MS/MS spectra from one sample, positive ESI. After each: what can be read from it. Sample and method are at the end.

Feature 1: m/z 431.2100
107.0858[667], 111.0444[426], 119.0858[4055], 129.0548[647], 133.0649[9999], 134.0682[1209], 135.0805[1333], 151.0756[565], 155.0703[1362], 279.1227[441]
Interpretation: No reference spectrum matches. Ranked ion formulas (unconfirmed): C21H35O7S+, score 0.34. Small ions: 119.0858 C9H11+, 107.0858 C8H11+. Observed at 4.8 min.

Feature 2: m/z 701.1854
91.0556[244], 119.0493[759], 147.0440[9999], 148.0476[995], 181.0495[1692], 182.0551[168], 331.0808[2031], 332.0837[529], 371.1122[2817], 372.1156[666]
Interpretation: Ion formula probably C37H33O14+. A better scan would help confirm this. (p = 0.74). Observed at 4.7 min.
Peak formulas, by exact mass: 119.0493 C8H7O+; 147.0440 C9H7O2+; 181.0495 C9H9O4+; 331.0808 C17H15O7+; 371.1122 C20H19O7+

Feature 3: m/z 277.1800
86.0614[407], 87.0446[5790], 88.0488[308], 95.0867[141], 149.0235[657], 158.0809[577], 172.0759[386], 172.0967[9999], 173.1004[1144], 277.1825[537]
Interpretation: Ion formula probably C17H25O3+. This spectrum alone may not be enough to confirm it. Much of the strong signal is not assigned to this ion. Observed at 4.7 min.

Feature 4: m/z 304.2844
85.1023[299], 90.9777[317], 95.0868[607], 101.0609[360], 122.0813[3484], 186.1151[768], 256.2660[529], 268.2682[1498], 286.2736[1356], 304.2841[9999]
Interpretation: Ion formula probably C17H38NO3+. A better scan would help confirm this. (p = 0.89). Observed at 4.7 min.
Peak formulas, by exact mass: 85.1023 C6H13+; 95.0868 C7H11+; 101.0609 C5H9O2+; 122.0813 C4H12NO3+ (loss of C13H26); 286.2736 C17H36NO2+ (loss of H2O); 304.2841 precursor

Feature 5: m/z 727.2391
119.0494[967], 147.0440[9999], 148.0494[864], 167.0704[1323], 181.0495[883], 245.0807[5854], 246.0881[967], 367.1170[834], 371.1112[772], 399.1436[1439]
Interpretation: Likely formula C40H38O13 ([M+H]+, ion C40H39O13+). (p = 0.74). Observed at 4.8 min.
Candidates for C40H38O13 [M+H]+, with the chance of each: COc1cc(C2OC(c3cc(OC)c(O)c(OC)c3)C(COC(=O)C=Cc3ccc(O)cc3)C2COC(=O)C=Cc2ccc(O)cc2)cc(C=O)c1O, p=0.10; none of these, p=0.90
Peak formulas, by exact mass: 119.0494 C8H7O+; 147.0440 C9H7O2+; 167.0704 C9H11O3+; 181.0495 C9H9O4+; 245.0807 C14H13O4+; 367.1170 C21H19O6+; 399.1436 C22H23O7+

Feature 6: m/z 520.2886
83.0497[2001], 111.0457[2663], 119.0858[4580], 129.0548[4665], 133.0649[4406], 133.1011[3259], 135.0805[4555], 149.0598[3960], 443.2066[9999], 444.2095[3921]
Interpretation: Likely formula C28H38O8 ([M+NH4]+, ion C28H42NO8+). (p = 0.77). Observed at 4.7 min.
Peak formulas, by exact mass: 83.0497 C5H7O+; 119.0858 C9H11+; 129.0548 C6H9O3+; 133.0649 C9H9O+; 133.1011 C10H13+; 135.0805 C9H11O+; 149.0598 C9H9O2+; 443.2066 C25H31O7+ (loss of C3H11NO)

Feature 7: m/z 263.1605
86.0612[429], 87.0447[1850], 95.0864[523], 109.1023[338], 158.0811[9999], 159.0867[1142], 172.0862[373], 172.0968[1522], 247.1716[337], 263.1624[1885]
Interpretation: Ion formula probably C11H23N2O5+. (p = 0.80). Observed at 4.7 min.
Candidates, with the chance of each: NCCOCCOCCNC(=O)CCCC(=O)O as [M+H]+, p=0.06; 2-(butanoylamino)-5-ethoxy-5-oxopentanoic acid, CCCC(=O)NC(CCC(=O)OCC)C(=O)O as [M+NH4]+, p=0.06; none of these, p=0.88
Peak formulas, by exact mass: 86.0612 C4H8NO+ (loss of C7H15NO4); 87.0447 C4H7O2+ (loss of C7H16N2O3); 95.0864 C7H11+ (loss of C4H12N2O5); 158.0811 C7H12NO3+ (loss of C4H11NO2); 172.0968 C8H14NO3+ (loss of C3H9NO2); 263.1624 precursor

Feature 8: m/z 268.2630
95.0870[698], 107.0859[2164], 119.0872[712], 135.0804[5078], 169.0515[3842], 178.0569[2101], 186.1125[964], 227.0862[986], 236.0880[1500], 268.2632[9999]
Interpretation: Ion formula probably C17H34NO+. May be an in-source fragment. Observed at 4.9 min.

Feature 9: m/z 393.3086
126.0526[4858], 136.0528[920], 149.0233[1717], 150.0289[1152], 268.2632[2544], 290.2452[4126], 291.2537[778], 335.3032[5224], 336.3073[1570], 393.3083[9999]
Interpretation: Likely Myristamidopropyl betaine, CCCCCCCCCCCCCC(=O)NCCC[N+](C)(C)CC(=O)[O-] or a close isomer (C21H42N2O3, [M+Na]+). Likely class: Carboxylic acids and derivatives. (p = 0.71). Observed at 4.8 min.
Candidates for C21H42N2O3 [M+Na]+, with the chance of each: Myristamidopropyl betaine, CCCCCCCCCCCCCC(=O)NCCC[N+](C)(C)CC(=O)[O-], p=0.71; none of these, p=0.29
Peak formulas, by exact mass: 126.0526 C4H9NNaO2+; 136.0528 C8H8O2+•; 268.2632 C17H34NO+ (loss of C4H8NNaO2); 290.2452 C17H33NNaO+ (loss of C4H9NO2); 335.3032 C19H40N2NaO+ (loss of C2H2O2); 393.3083 precursor

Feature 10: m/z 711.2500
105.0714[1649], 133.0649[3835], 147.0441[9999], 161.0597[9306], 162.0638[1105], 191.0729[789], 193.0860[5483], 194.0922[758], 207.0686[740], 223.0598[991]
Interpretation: Ion formula probably C33H43O17+. (p = 0.90). Observed at 4.8 min.
Peak formulas, by exact mass: 133.0649 C9H9O+; 147.0441 C9H7O2+; 161.0597 C10H9O2+; 193.0860 C11H13O3+; 223.0598 C11H11O5+

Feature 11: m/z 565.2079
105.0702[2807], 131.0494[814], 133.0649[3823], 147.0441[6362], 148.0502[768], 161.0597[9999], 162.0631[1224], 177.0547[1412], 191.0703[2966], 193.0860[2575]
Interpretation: Ion formula probably C31H33O10+. (p = 0.82). Observed at 4.8 min.
Candidates, with the chance of each: COc1cc(C(O)C(C)Oc2c(OC)cc(C=CCOC(=O)C=Cc3ccc(O)cc3)cc2OC)cc2c1OCO2 as [M+H]+ (in silico), p=0.08; COc1cc(C(O)C(COC(=O)C=Cc2ccc(O)cc2)Oc2c(OC)cc(C=CCO)cc2OC)cc(OC)c1O as [M+H-H2O]+ (in silico), p=0.03; none of these, p=0.89
Peak formulas, by exact mass: 105.0702 C8H9+; 131.0494 C9H7O+; 133.0649 C9H9O+; 147.0441 C9H7O2+; 161.0597 C10H9O2+; 177.0547 C10H9O3+; 191.0703 C11H11O3+; 193.0860 C11H13O3+

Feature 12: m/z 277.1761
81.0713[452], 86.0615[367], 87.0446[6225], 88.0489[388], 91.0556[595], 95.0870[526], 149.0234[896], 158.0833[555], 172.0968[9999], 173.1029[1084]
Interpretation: Ion formula probably C12H25N2O5+. A better scan would help confirm this. (p = 0.88). Observed at 4.8 min.
Peak formulas, by exact mass: 87.0446 C4H7O2+ (loss of C8H18N2O3); 149.0234 C8H5O3+ (loss of C4H20N2O2); 172.0968 C8H14NO3+ (loss of C4H11NO2)

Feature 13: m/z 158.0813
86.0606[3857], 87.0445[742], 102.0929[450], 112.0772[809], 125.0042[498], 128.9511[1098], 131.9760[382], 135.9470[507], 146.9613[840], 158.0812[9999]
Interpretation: Likely inorganic or metal-containing ion. A better scan would help confirm this. (p = 0.78). Observed at 4.8 min.

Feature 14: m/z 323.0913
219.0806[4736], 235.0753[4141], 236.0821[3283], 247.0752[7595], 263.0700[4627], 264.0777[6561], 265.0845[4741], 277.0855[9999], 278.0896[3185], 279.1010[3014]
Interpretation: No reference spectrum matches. Formula: undetermined. Mass differences fit CH2O2 to 277.0855, C2H4O2 to 263.0700. Observed at 4.8 min.

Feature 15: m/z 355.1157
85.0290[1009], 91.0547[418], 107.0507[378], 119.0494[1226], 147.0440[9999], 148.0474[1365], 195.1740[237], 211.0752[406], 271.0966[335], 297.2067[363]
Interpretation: Likely formula C20H18O6 ([M+H]+, ion C20H19O6+). Likely class: Cinnamic acids and derivatives. (p = 0.86). Observed at 4.8 min.
Peak formulas, by exact mass: 85.0290 C4H5O2+; 91.0547 C7H7+; 119.0494 C8H7O+; 147.0440 C9H7O2+; 211.0752 C14H11O2+ (loss of C6H8O4)

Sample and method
Organism or sample type: Zea mays
Instrument: Q-Exactive
Health: infected
Method: Q-Exactive LC-MS/MS
Title: 3D-Maize I
